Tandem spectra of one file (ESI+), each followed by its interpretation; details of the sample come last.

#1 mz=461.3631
main peaks: 57.0709 [C4H9+] 59.0613 71.0864 [C5H11+] 85.1019 [C6H13+] 149.0239 [C8H5O3+] | other peaks: 91.9283 91.9339
The ion is C29H49O4+. Retention time: 649 s.

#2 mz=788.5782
main peaks: 184.0738 [C5H15NO4P+] | other peaks: 86.0971 [C5H12N+] 125.0004 [C2H6O4P+] 756.5536 [C42H79NO8P+] 788.5720
Ion formula probably C43H83NO9P+. Retention time: 624 s.

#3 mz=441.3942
main peaks: 57.0709 [C4H9+] 59.0613 71.0864 [C5H11+] 85.1019 [C6H13+] 101.0602 [C5H9O2+] 111.0448 [C6H7O2+] 129.0553 [C6H9O3+] 147.0656 [C6H11O4+] | other peaks: 83.0499 [C5H7O+] 88.1126 91.9286 91.9336 102.1286 167.8185 180.8112 213.2289 241.1788 311.2588 [C19H35O3+] 382.4118
Ion C27H53O4+, likely [M+H]+ of C27H52O4; structure open. Likely class: Fatty Acyls. Retention time: 603 s.
Possible structures for C27H52O4 [M+H]+ (probability): CCCCCCCCCCCCCOC(=O)CCCCC(=O)OCCCCCCCC (in silico), p=14% | not listed, p=86%

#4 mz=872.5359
main peaks: 86.0974 [C5H12N+] 184.0738 | other peaks: 125.0004 872.5255
Ion formula probably C47H80NNaO10P+. This ion alone may not settle the call. Retention time: 607 s.

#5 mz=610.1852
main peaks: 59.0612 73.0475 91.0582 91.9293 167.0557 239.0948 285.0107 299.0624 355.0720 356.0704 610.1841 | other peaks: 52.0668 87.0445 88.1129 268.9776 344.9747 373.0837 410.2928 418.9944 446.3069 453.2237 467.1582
Reads as siloxane background ion. Retention time: 618 s.

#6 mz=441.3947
main peaks: 57.0709 [C4H9+] 59.0613 71.0864 [C5H11+] 85.1018 [C6H13+] 91.9284 91.9346 101.0603 [C5H9O2+] 111.0449 [C6H7O2+] 129.0552 [C6H9O3+] 147.0654 [C6H11O4+] | other peaks: 55.0553 [C4H7+] 58.0660 74.0512 87.0447 [C4H7O2+] 88.1126 90.9771 90.9996 134.0900 184.2068 253.0197 256.8609 296.3306 311.2607 [C19H35O3+] 334.1465
Ion C27H53O4+, likely [M+H]+ of C27H52O4; structure open. Likely class: Fatty Acyls. Retention time: 645 s.
Possible structures for C27H52O4 [M+H]+ (probability): CCCCCCCCCCCCCOC(=O)CCCCC(=O)OCCCCCCCC (in silico), p=14% | not listed, p=86%

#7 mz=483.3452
main peaks: 57.0708 [C4H9+] 59.0613 71.0864 [C5H11+] 85.1020 [C6H13+] 89.0605 91.9324 101.0603 [C5H9O2+] 111.0446 [C6H7O2+] 129.0551 [C6H9O3+] 133.0866 147.0654 [C6H11O4+] 283.1756 297.2432 483.3467 [precursor] | other peaks: 55.0550 [C4H7+] 59.0639 74.0610 76.0024 83.0498 [C5H7O+] 88.1129 99.1172 [C7H15+]
[M+Na]+ of C29H48O4; a weak lead is 2-O-(8-methylnonyl) 1-O-undecyl benzene-1,2-dicarboxylate, CCCCCCCCCCCOC(=O)c1ccccc1C(=O)OCCCCCCCC(C)C or something close to it. This ion alone may not settle the call. Retention time: 636 s.

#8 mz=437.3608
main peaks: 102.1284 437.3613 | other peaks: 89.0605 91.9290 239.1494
Fragments with one fitting formula: 102.1284 C6H16N+, 89.0605 C4H9O2+. No formula scored well. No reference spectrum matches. Retention time: 636 s.

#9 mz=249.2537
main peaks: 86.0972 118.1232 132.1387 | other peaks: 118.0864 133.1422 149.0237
Fragments with one fitting formula: 132.1387 C7H18NO+, 118.1232 C6H16NO+. No formula scored well. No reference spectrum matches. Retention time: 643 s.

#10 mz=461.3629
main peaks: 57.0708 [C4H9+] 59.0613 71.0864 [C5H11+] 85.1020 [C6H13+] 91.9300 149.0236 [C8H5O3+]
The ion is C29H49O4+. Likely class: Benzene and substituted derivatives. Retention time: 628 s.

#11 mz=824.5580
main peaks: 86.0972 [C5H12N+] 184.0739 | other peaks: 125.0003 824.5590 [precursor]
A weak lead: PC 36:2, C44H84NO8P, [M+K]+. This ion alone may not settle the call. Retention time: 646 s.

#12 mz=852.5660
main peaks: 86.0971 184.0739 [C5H15NO4P+] 575.5061 [C37H67O4+] | other peaks: 91.9291 95.0862 [C7H11+] 125.0002 [C2H6O4P+] 185.0771 576.5075 780.5549
Ion formula probably C43H83NO13P+. This ion alone may not settle the call. Retention time: 629 s.

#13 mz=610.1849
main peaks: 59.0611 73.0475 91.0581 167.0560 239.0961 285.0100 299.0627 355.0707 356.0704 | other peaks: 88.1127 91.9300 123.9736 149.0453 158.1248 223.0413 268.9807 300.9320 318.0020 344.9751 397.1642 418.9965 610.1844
Reads as siloxane background ion. Retention time: 639 s.

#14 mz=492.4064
main peaks: 59.0613 102.1284 [C6H16N+] | other peaks: 60.0816 [C3H10N+] 88.1129 [C5H14N+]
Ion formula probably C30H54NO4+. Retention time: 646 s.

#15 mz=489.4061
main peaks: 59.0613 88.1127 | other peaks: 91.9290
Candidate ion formulas, none certain: C30H53N2O3+ 0.65. If right, neutral C30H52N2O3, [M+H]+. Assuming C30H53N2O3+: main product ions: 88.1127 C5H14N+, 59.0613 C2H7N2+. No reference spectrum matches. Retention time: 617 s.

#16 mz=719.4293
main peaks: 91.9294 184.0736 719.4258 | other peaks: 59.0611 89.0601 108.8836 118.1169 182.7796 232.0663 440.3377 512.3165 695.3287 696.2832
Fragments with one fitting formula: 89.0601 C4H9O2+, 59.0611 C2H7N2+. Possible markers: 89.0601 (polyethylene glycol unit). No formula scored well. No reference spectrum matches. Retention time: 619 s.

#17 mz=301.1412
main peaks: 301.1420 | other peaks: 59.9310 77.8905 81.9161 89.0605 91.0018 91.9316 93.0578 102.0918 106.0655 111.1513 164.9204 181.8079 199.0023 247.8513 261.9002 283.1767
Fragments with one fitting formula: 106.0655 C7H8N+, 89.0605 C4H9O2+. Possible markers: 89.0605 (polyethylene glycol unit). No formula scored well. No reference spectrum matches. Retention time: 634 s.

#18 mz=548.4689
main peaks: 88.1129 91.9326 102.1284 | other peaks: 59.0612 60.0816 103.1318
Candidate ion formulas, none certain: C34H62NO4+ 0.62. Assuming C34H62NO4+: assigned ions: 102.1284 C6H16N+, 88.1129 C5H14N+, 60.0816 C3H10N+. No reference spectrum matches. Retention time: 647 s.

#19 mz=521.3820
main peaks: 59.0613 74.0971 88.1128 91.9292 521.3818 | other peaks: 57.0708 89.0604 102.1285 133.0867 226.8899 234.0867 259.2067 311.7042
The ion is C29H54NaO6+. This scan alone may not settle the call. Much of the strong signal is not assigned to this ion. Retention time: 637 s.

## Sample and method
Source: Homo sapiens
Acquired on: Q-Exactive
Preparation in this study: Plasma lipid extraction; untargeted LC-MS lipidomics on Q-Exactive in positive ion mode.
Material: plasma
Method: positive mode LC-MS, Q-Exactive
Clinical group: normal control
Title: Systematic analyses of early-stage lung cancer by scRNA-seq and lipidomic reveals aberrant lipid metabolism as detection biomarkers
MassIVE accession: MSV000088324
